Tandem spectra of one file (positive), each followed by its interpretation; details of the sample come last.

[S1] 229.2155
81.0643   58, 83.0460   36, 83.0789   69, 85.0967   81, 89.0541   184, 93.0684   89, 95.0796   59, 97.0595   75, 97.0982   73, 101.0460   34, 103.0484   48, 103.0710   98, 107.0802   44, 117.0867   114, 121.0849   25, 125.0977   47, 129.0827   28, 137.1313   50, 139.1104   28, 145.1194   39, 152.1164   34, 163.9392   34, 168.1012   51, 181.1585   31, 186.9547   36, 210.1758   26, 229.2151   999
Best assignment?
Tentative composition C14H29O2+. Retention time: 305 s.

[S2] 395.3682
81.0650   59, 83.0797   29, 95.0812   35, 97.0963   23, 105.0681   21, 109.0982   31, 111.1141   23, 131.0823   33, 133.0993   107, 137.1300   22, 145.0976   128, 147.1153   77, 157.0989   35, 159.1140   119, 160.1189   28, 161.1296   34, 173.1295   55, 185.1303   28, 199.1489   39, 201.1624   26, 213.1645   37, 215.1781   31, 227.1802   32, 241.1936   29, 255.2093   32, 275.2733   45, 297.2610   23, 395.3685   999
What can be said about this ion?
Tentative composition C29H47+. Retention time: 308 s.

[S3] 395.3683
81.0654   37, 85.0969   21, 97.0975   16, 109.0983   14, 111.1136   22, 119.0823   15, 123.1137   14, 125.1288   15, 131.0841   18 <C10H11+>, 133.0987   45, 145.0987   100, 147.1150   41 <C11H15+>, 157.0998   16 <C12H13+>, 159.1154   104 <C12H15+>, 161.1298   20, 173.1306   41 <C13H17+>, 185.1311   13 <C14H17+>, 187.1479   19 <C14H19+>, 199.1475   22 <C15H19+ (C14H28 lost)>, 201.1609   20 <C15H21+ (C14H26 lost)>, 213.1621   32 <C16H21+ (C13H26 lost)>, 227.1787   14 <C17H23+ (C12H24 lost)>, 241.1938   23 <C18H25+ (C11H22 lost)>, 255.2121   34 <C19H27+ (C10H20 lost)>, 275.2711   25 <C20H35+ (C9H12 lost)>, 289.2871   16 <C21H37+ (C8H10 lost)>, 301.2892   16 <C22H37+ (C7H10 lost)>, 395.3680   999 <C29H47+ (precursor)>
Identity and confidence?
Tentative composition C29H47+. Class: Steroids and steroid derivatives. Estimated probability 0.88. Retention time: 313 s.
Ranked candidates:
- Ikshusterol, CCC(CCC(C)C1CCC2C3C(O)C=C4CC(O)CCC4(C)C3CCC12C)C(C)C as [M+H-2H2O]+, p=0.19
- Stigmast-4-ene-3,6-diol, CCC(CCC(C)C1CCC2C3CC(O)C4=CC(O)CCC4(C)C3CCC12C)C(C)C as [M+H-2H2O]+, p=0.04
- CCC(CCC(C)C1CCC2C3C=CC4=CC=CCC4(C)C3CCC12C)C(C)C as [M+H]+, p=0.04
- other, p=0.73

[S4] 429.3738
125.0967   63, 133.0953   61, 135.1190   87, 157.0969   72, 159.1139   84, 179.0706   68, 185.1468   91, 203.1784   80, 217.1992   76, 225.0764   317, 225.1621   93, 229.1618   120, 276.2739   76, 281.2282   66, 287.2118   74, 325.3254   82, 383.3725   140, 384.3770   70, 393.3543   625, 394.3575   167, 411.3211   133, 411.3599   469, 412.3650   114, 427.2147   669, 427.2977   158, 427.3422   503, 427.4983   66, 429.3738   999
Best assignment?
Tentative composition C29H49O2+. Retention time: 308 s.

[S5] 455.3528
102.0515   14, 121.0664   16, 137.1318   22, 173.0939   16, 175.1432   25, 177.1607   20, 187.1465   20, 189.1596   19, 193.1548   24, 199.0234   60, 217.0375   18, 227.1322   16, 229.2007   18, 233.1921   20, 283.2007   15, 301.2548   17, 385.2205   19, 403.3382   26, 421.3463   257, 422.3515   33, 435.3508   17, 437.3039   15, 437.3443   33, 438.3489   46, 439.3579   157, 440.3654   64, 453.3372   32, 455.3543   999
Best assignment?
Tentative composition C30H47O3+. This scan alone may not settle the call. Retention time: 318 s.

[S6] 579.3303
162.9764   28, 180.9884   364 <C4H6O6P+>, 181.9930   28, 188.9936   35, 191.0112   27, 198.9977   28, 216.9904   56 <C7H6O6P+>, 219.0041   63 <C7H8O6P+>, 235.0000   171, 237.0518   201, 244.9836   118 <C8H6O7P+>, 262.9945   999, 263.9997   87, 281.0043   49, 293.1157   109, 319.0572   361, 320.0620   60, 337.0696   60 <C12H18O9P+>, 349.1778   47 <C16H30O6P+>, 375.1230   203, 393.1307   146 <C16H26O9P+ (C12H26O lost)>, 449.1934   541 <C20H34O9P+ (C8H18O lost)>, 450.1924   83, 505.2587   319 <C24H42O9P+ (C4H10O lost)>, 506.2613   86, 523.2689   199 <C24H44O10P+ (C4H8 lost)>, 524.2667   47, 579.3286   411 <C28H52O10P+ (precursor)>
Which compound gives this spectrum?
Tentative composition C28H52O10P+. Estimated probability 0.67. Retention time: 319 s.

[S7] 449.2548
87.0403   21, 95.0787   22, 205.1207   24, 239.1525   36, 239.1784   20, 369.2982   999 <C20H42NaO4+ (SO3 lost)>, 370.3055   208, 371.2991   36, 411.3627   22, 431.3575   29, 446.3722   26, 447.3062   21, 449.2565   84 <C20H42NaO7S+ (precursor)>
What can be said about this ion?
[M+Na]+ of C20H42O7S; a weak lead is 2-[2-(2-tetradecoxyethoxy)ethoxy]ethyl hydrogen sulfate, CCCCCCCCCCCCCCOCCOCCOCCOS(=O)(=O)O or something close to it. This scan alone may not settle the call. Estimated probability 0.63. Retention time: 315 s.
Ranked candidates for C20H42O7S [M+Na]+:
- 2-[2-(2-tetradecoxyethoxy)ethoxy]ethyl hydrogen sulfate, CCCCCCCCCCCCCCOCCOCCOCCOS(=O)(=O)O, p=0.63
- other, p=0.37

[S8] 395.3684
81.0649   48, 85.0971   24, 97.0985   18, 105.0659   18, 111.1133   15, 117.0675   14, 121.0966   13, 123.1142   16, 125.1300   20, 131.0829   28, 133.0989   60, 145.0992   119 <C11H13+>, 147.1136   56, 157.0981   24, 159.1152   96 <C12H15+>, 160.1173   13, 161.1309   28 <C12H17+>, 173.1315   37 <C13H17+>, 187.1479   22 <C14H19+>, 199.1476   19 <C15H19+ (C14H28 lost)>, 201.1610   15 <C15H21+ (C14H26 lost)>, 213.1639   20 <C16H21+ (C13H26 lost)>, 227.1795   23 <C17H23+ (C12H24 lost)>, 241.1949   31 <C18H25+ (C11H22 lost)>, 247.2436   14 <C18H31+ (C11H16 lost)>, 255.2092   37 <C19H27+ (C10H20 lost)>, 275.2743   25 <C20H35+ (C9H12 lost)>, 395.3684   999 <C29H47+ (precursor)>
Which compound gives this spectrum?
Tentative composition C29H47+. Class: Steroids and steroid derivatives. Estimated probability 0.88. Retention time: 309 s.
Ranked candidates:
- Ikshusterol, CCC(CCC(C)C1CCC2C3C(O)C=C4CC(O)CCC4(C)C3CCC12C)C(C)C as [M+H-2H2O]+, p=0.19
- Stigmast-4-ene-3,6-diol, CCC(CCC(C)C1CCC2C3CC(O)C4=CC(O)CCC4(C)C3CCC12C)C(C)C as [M+H-2H2O]+, p=0.04
- CCC(CCC(C)C1CCC2C3C=CC4=CC=CCC4(C)C3CCC12C)C(C)C as [M+H]+, p=0.04
- other, p=0.73

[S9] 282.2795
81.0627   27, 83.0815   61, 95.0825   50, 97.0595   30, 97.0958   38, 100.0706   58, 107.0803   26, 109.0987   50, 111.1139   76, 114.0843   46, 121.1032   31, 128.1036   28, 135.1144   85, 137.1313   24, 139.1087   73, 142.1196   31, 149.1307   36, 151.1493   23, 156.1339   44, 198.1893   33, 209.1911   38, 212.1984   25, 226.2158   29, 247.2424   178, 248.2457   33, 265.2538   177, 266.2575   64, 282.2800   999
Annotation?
Likely the lipid FA 18:1 amide (C18H35NO, [M+H]+). Retention time: 313 s.

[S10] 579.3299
152.9932   35, 162.9765   54, 180.9885   370 <C4H6O6P+>, 188.9915   27, 198.9992   44 <C4H8O7P+>, 216.9875   57 <C7H6O6P+>, 219.0042   69 <C7H8O6P+>, 234.9990   179 <C7H8O7P+>, 236.0049   29, 237.0517   157, 244.9851   120 <C8H6O7P+>, 262.9951   999, 263.9993   92, 275.0694   29, 293.1151   133, 319.0572   329, 320.0587   43, 337.0677   64 <C12H18O9P+>, 349.1782   58 <C16H30O6P+>, 375.1203   198, 393.1320   125 <C16H26O9P+ (C12H26O lost)>, 449.1936   548 <C20H34O9P+ (C8H18O lost)>, 450.1987   121, 505.2558   333 <C24H42O9P+ (C4H10O lost)>, 506.2600   90, 523.2670   173 <C24H44O10P+ (C4H8 lost)>, 524.2665   49, 579.3299   586 <C28H52O10P+ (precursor)>
Which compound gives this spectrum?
Tentative composition C28H52O10P+. Estimated probability 0.67. Retention time: 318 s.

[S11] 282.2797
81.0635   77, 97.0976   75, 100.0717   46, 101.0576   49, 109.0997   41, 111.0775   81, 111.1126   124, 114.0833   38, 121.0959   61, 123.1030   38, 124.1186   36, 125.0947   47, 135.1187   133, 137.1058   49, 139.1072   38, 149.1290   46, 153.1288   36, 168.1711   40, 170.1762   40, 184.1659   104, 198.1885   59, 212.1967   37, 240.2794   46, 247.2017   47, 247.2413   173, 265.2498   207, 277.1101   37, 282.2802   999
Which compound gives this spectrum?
Composition C18H36NO+; not identified further. Retention time: 314 s.

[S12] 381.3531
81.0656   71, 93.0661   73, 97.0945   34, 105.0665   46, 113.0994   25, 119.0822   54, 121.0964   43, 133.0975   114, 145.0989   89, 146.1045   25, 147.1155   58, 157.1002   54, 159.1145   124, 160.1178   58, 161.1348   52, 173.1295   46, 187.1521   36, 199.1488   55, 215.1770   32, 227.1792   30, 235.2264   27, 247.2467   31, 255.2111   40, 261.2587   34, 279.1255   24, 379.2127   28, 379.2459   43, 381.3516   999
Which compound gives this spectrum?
Tentative composition C28H45+. This scan alone may not settle the call. Retention time: 304 s.

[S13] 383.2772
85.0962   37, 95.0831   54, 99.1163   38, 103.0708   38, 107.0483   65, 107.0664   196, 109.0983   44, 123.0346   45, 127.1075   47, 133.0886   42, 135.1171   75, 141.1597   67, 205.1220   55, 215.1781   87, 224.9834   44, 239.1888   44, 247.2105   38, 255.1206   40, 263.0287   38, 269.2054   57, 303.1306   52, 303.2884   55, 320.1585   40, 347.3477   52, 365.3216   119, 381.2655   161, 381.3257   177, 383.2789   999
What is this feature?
Low-mass fragments fit 135.1171 C10H15+, 99.1163 C7H15+. Formula: undetermined. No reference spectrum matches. Retention time: 307 s.

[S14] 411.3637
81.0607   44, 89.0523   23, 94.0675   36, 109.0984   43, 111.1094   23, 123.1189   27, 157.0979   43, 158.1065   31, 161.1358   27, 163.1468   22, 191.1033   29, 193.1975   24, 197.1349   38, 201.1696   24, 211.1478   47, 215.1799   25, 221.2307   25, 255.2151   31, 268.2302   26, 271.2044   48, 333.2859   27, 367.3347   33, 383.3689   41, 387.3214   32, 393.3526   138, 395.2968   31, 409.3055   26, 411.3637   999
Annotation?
Tentative composition C29H47O+. This scan alone may not settle the call. Retention time: 315 s.

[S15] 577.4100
397.3466   999 <C28H45O+ (C6H12O6 lost)>, 398.3508   271, 399.3543   37, 415.3546   59 <C28H47O2+ (C6H10O5 lost)>, 575.4119   171, 577.4103   95 <C34H57O7+ (precursor)>
What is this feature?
Tentative composition C34H57O7+. This scan alone may not settle the call. Estimated probability 0.78. Retention time: 306 s.
Ranked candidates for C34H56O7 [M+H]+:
- CC1CCC2(CC3CC4C5CCC6CC(OC7OC(CO)C(O)C(O)C7O)CCC6(C)C5CCC4(C)C3C2C)OC1, p=0.16
- CC(C)C(C)CCC(C)C1CCC2C3CC=C4CC(OC5OC(CO)C(O)C(O)C5O)CCC4(C)C3C(=O)CC12C, p=0.10
- other, p=0.74

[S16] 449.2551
171.1408   47, 237.1529   21, 239.1460   31, 240.1501   30, 346.2406   23, 369.2466   25, 369.2972   999 <C20H42NaO4+ (SO3 lost)>, 370.3013   253, 371.3053   38, 393.3462   21, 414.3402   23, 429.3409   42, 447.2580   20, 447.3111   51, 447.3438   22, 447.3939   23, 449.2540   89 <C20H42NaO7S+ (precursor)>
Identity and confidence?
[M+Na]+ of C20H42O7S; a weak lead is 2-[2-(2-tetradecoxyethoxy)ethoxy]ethyl hydrogen sulfate, CCCCCCCCCCCCCCOCCOCCOCCOS(=O)(=O)O or something close to it. This scan alone may not settle the call. Estimated probability 0.65. Retention time: 316 s.
Ranked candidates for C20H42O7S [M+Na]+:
- 2-[2-(2-tetradecoxyethoxy)ethoxy]ethyl hydrogen sulfate, CCCCCCCCCCCCCCOCCOCCOCCOS(=O)(=O)O, p=0.65
- other, p=0.35

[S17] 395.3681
81.0656   51, 85.0959   14, 95.0810   20, 105.0671   18, 109.0968   20, 119.0824   22, 131.0820   15, 133.0993   96 <C10H13+>, 134.1044   14, 137.1306   19 <C10H17+>, 145.0995   129 <C11H13+>, 147.1145   59 <C11H15+>, 149.1337   14, 157.0984   21, 159.1142   100, 161.1306   31 <C12H17+>, 171.1119   14, 173.1307   51 <C13H17+>, 187.1447   20, 199.1481   29 <C15H19+ (C14H28 lost)>, 213.1633   22 <C16H21+ (C13H26 lost)>, 241.1948   44 <C18H25+ (C11H22 lost)>, 247.2430   18 <C18H31+ (C11H16 lost)>, 255.2121   22 <C19H27+ (C10H20 lost)>, 275.2712   40 <C20H35+ (C9H12 lost)>, 287.2730   25 <C21H35+ (C8H12 lost)>, 289.2883   27 <C21H37+ (C8H10 lost)>, 395.3683   999 <C29H47+ (precursor)>
What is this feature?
Tentative composition C29H47+. Class: Steroids and steroid derivatives. Estimated probability 0.88. Retention time: 310 s.
Ranked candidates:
- Ikshusterol, CCC(CCC(C)C1CCC2C3C(O)C=C4CC(O)CCC4(C)C3CCC12C)C(C)C as [M+H-2H2O]+, p=0.19
- Stigmast-4-ene-3,6-diol, CCC(CCC(C)C1CCC2C3CC(O)C4=CC(O)CCC4(C)C3CCC12C)C(C)C as [M+H-2H2O]+, p=0.04
- CCC(CCC(C)C1CCC2C3C=CC4=CC=CCC4(C)C3CCC12C)C(C)C as [M+H]+, p=0.04
- other, p=0.73

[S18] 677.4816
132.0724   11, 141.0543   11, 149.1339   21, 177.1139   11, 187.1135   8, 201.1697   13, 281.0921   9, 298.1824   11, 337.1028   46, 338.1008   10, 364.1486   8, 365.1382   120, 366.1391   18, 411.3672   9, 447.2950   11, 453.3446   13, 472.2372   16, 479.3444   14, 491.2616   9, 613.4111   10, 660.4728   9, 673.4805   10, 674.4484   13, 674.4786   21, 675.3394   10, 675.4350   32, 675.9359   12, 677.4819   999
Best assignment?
Tentative composition C34H70NaO11+. This ion alone may not settle the call. Retention time: 315 s.

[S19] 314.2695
81.0647   20, 83.0441   27, 90.0503   943, 95.0865   20, 109.0933   20, 132.1003   999 <C6H14NO2+ (C12H22O lost)>, 133.1011   49, 149.0570   407, 185.0430   24, 203.0718   24, 214.1891   24, 254.2127   348 <C15H28NO2+ (C3H8O lost)>, 255.2127   30, 272.2188   173 <C15H30NO3+ (C3H6 lost)>, 273.2234   70, 274.2258   24, 294.2499   28, 302.1529   24, 311.2692   22, 312.2598   61, 312.3233   27, 312.3635   35, 314.2694   90 <C18H36NO3+ (precursor)>
What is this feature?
[M+H]+ of C18H35NO3; a weak lead is 2-(pentadecanoylamino)propanoic acid, CCCCCCCCCCCCCCC(=O)NC(C)C(=O)O or something close to it. Class: Carboxylic acids and derivatives. This scan alone may not settle the call. Estimated probability 0.57. Retention time: 304 s.

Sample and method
Source: Homo sapiens
Instrument: maXis
Study: DrugMetabolism
